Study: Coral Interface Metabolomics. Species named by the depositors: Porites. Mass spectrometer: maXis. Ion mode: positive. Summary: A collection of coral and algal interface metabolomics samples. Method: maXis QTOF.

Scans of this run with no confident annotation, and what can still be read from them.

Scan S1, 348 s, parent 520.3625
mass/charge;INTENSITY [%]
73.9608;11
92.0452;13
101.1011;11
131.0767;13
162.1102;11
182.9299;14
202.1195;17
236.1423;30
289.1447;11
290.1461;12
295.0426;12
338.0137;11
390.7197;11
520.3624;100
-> Assigned ions: 289.1447 C17H21O4+, 236.1423 C17H18N+. Ion formula probably C30H50NO6+.

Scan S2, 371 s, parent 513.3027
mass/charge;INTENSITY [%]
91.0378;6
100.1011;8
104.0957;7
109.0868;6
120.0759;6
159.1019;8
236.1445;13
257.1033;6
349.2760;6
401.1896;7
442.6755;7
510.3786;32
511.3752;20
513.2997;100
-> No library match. Formula: undetermined. By mass alone: 159.1019 C8H15O3+.

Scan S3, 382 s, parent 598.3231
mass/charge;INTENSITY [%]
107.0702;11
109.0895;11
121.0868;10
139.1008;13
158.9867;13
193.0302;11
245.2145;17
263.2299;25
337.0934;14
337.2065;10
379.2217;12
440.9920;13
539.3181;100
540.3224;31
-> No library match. Formula: undetermined. By mass alone: 121.0868 C5H13O3+, 107.0702 C4H11O3+.

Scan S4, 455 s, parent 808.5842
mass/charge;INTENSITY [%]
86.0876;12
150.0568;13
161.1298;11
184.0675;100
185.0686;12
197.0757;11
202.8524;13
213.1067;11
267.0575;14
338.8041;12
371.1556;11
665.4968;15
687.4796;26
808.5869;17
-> Ion formula probably C46H83NO8P+. Some main peaks are unassigned, so the spectrum may be mixed.

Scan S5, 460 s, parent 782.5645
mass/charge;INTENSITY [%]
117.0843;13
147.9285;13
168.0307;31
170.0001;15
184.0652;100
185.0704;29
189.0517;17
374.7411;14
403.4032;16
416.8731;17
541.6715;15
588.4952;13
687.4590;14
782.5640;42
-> Ion formula probably C44H81NO8P+. A better scan would help confirm this.

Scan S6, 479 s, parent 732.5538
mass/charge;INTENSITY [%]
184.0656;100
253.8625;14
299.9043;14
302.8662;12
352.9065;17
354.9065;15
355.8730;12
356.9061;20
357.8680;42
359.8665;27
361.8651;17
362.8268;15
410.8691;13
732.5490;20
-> Tentatively the lipid PA 37:2 (C40H75O8P, [M+NH4]+). Some main peaks are unassigned, so the spectrum may be mixed.

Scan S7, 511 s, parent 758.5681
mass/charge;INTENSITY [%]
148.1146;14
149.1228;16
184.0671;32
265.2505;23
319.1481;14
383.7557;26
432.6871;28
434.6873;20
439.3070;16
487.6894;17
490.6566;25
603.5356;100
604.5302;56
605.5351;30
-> Peaks explained: 604.5302 C38H70NO4+, 603.5356 C39H71O4+. Ion formula probably C42H81NO8P+. Some main peaks are unassigned, so the spectrum may be mixed.

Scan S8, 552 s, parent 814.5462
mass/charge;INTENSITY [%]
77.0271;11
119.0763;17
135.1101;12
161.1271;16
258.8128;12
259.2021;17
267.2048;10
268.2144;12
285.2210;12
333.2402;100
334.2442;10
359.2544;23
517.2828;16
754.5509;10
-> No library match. Formula: undetermined.

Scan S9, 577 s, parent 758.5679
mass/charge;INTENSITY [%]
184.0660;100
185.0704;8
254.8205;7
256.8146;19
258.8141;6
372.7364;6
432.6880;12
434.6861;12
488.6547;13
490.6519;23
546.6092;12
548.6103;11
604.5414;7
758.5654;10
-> Ion formula probably C42H81NO8P+.

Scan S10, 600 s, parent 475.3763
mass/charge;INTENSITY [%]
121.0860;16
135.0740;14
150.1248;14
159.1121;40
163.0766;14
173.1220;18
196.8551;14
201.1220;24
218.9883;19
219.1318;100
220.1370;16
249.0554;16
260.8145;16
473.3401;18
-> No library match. Formula: undetermined. By mass alone: 121.0860 C5H13O3+.
